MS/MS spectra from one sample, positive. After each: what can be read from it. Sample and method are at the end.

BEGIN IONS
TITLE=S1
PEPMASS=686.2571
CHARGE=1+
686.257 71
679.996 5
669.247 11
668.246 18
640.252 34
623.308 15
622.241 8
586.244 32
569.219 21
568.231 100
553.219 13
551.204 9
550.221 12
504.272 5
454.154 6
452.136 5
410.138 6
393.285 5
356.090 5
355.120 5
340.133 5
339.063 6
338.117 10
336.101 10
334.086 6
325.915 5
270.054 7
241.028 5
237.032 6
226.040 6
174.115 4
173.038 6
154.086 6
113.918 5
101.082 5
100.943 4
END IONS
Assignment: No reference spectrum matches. Tentative formulas, best first: C36H41NNaO11+ (score 0.53, explains 87%); C33H40N3O13+ (score 0.13, explains 90%). If right, neutral C36H41NO11, [M+Na]+. Assuming C36H41NNaO11+: fragments: 668.246 C36H39NNaO10+, 640.252 C35H39NNaO9+, 622.241 C35H37NNaO8+, 569.219 C34H33O8+, 553.219 C32H34NaO7+, 452.136 C24H22NO8+, 340.133 C23H18NO2+, 339.063 C20H12NaO4+, 270.054 C16H9NNaO2+, 154.086 C8H12NO2+. Neutral losses: H2O to 668.246, CH2O2 to 640.252. Retention time: 166 s.

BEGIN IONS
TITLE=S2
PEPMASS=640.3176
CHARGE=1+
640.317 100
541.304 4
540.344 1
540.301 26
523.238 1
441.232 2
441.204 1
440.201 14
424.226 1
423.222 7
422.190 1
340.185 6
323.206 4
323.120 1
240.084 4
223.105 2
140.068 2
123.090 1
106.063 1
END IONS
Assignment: Likely formula C27H47N5O11 ([M+Na]+, ion C27H47N5NaO11+). Class: Fatty Acyls. Estimated probability 0.87. Retention time: 166 s.
Assigned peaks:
- 106.063: C5H9NNa+
- 140.068: C5H11NNaO2+
- 223.105: C9H16N2NaO3+
- 340.185: C14H27N3NaO5+
- 640.317: C27H47N5NaO11+ (precursor)

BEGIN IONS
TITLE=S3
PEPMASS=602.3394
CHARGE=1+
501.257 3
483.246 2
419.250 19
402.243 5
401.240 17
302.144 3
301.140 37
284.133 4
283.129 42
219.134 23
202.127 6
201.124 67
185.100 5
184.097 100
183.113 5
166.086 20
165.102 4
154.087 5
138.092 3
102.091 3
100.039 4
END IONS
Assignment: [M+H]+ of C27H47N5O10; a weak lead is O=C1CCC(=O)N(O)CCCCCNC(=O)CCC(=O)N(O)CCCCCOC(=O)CCC(=O)N(O)CCCCCN1 or something close to it. Estimated probability 0.52. Retention time: 165 s.
Assigned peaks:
- 100.039: C4H6NO2+
- 154.087: C8H12NO2+
- 166.086: C9H12NO2+
- 183.113: C9H15N2O2+
- 184.097: C9H14NO3+
- 201.124: C9H17N2O3+
- 219.134: C9H19N2O4+
- 283.129: C13H19N2O5+
- 301.140: C13H21N2O6+
- 419.250: C18H35N4O7+
Ranked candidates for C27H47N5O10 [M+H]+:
- O=C1CCC(=O)N(O)CCCCCNC(=O)CCC(=O)N(O)CCCCCOC(=O)CCC(=O)N(O)CCCCCN1 (0.28)
- other (0.72)

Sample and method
Source: Streptomyces sp.
MS platform: Q Exactive
Preparation in this study: Strains grown 14 days at 28 C on solid ISP-2 in 96-deep-well plates, extracted with methanol by sonication, dried, redissolved in 50% methanol. Kinetex C18 UHPLC, Q Exactive, positive mode DDA.
Medium: ISP-2 agar
Method: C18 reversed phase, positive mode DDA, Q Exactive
Extract: methanol
Time: 14 days
Material: culture extract
Study: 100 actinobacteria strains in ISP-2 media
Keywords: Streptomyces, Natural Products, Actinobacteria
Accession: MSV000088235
